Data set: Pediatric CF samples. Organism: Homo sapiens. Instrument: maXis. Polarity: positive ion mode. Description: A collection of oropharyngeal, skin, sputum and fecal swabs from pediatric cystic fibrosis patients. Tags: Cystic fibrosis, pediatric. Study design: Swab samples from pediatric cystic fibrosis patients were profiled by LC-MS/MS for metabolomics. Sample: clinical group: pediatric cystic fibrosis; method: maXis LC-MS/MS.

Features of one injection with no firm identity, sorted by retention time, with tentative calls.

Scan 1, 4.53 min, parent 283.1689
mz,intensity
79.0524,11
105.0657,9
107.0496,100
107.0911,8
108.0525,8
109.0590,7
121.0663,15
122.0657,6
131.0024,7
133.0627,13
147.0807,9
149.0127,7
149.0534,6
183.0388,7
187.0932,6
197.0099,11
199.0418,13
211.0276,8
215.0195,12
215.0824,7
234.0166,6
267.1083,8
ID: Ion C19H23O2+, likely [M+H]+ of C19H22O2; structure open.
Peaks:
  147.0807 = C10H11O+
  107.0496 = C7H7O+

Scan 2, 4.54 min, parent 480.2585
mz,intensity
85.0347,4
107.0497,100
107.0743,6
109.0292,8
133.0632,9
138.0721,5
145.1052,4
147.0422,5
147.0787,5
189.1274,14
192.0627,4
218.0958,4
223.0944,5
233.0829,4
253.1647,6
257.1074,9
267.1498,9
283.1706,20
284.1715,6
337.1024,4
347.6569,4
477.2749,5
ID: Tentatively OCC1OC(OC(CCCCc2ccc(O)cc2)CCc2ccc(O)cc2)C(O)C(O)C1O or a related isomer (C25H34O8, [M+NH4]+).
Peaks:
  253.1647 = C11H25O6+
  218.0958 = C16H12N+
  189.1274 = C13H17O+
  107.0497 = C7H7O+
Candidates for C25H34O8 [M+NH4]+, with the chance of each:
  21% OCC1OC(OC(CCCCc2ccc(O)cc2)CCc2ccc(O)cc2)C(O)C(O)C1O
  5% OCC1OC(Oc2ccc(CCCCC(O)CCc3ccc(O)cc3)cc2)C(O)C(O)C1O
  74% not listed

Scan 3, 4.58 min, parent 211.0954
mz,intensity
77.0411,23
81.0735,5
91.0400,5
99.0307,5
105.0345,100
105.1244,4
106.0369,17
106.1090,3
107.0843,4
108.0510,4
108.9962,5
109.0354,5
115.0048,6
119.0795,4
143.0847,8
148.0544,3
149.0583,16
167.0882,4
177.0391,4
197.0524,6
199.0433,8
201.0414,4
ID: Ion formula C11H15O4+; adduct and structure open. A better scan would help confirm this.

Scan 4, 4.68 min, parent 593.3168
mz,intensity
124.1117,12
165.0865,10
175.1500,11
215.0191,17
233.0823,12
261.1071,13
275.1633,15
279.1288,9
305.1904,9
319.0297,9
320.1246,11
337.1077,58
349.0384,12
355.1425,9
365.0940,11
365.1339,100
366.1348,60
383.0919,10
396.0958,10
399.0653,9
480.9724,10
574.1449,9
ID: Low-mass fragments fit 124.1117 C8H14N+.

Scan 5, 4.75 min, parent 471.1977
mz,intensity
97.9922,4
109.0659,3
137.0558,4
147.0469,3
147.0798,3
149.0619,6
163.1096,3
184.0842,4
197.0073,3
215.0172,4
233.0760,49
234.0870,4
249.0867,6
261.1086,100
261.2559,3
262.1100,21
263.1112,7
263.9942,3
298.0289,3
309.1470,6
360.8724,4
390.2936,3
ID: Ion formula probably C24H32NaO8+. A better scan would help confirm this.
Peaks:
  309.1470 = C20H21O3+
  261.1086 = C13H18NaO4+
  249.0867 = C15H14NaO2+

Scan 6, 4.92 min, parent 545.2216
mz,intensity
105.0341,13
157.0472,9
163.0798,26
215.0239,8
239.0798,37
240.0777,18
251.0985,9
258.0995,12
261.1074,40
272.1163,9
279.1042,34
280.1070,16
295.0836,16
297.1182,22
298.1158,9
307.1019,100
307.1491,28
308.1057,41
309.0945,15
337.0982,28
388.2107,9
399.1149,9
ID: No confident match or formula.

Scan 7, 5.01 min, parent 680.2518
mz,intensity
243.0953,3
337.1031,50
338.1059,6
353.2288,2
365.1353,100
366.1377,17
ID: Tentative formulas, best first: C30H43NNaO15+ (97% of fragment height).

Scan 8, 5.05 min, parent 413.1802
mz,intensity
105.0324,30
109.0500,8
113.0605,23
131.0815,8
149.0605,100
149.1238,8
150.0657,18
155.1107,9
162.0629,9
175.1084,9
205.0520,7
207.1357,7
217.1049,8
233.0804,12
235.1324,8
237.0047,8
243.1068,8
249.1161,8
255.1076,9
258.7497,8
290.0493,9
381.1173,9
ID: Ion formula probably C20H29O9+. This ion alone may not settle the call.
